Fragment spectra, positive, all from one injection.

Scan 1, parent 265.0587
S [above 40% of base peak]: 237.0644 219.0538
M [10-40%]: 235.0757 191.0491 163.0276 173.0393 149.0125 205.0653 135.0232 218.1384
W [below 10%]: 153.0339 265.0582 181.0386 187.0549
Likely calcium adduct ion: CaC8H17O7+. Retention 101 s.

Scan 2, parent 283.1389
S [above 40% of base peak]: 70.0652 [C4H8N+] 265.1308 112.0869 [C5H10N3+]
M [10-40%]: 247.0157 206.0815 [C11H12NO3+] 283.1354 134.0964 [C9H12N+] 152.0568 162.0914 [C10H12NO+] 248.1028 [C12H14N3O3+] 204.1128 [C11H14N3O+]
W [below 10%]: 95.0606 [C5H7N2+] 205.0977 [C11H13N2O2+] 265.0271
Ion formula probably C12H19N4O4+. Retention 102 s.

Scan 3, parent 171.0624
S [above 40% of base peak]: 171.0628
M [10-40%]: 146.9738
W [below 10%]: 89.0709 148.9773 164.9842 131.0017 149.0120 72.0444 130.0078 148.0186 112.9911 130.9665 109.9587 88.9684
Composition C6H12NaO4+; not identified further. Another ion of the same compound would help confirm this. Retention 103 s.

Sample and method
Species: Equus quagga boehmi
MS platform: Q Exactive
Material: feces
Method: LC-MS/MS, Q Exactive, DDA
Extract: 50% methanol
Data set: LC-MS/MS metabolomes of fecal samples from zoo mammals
Tags: Feces
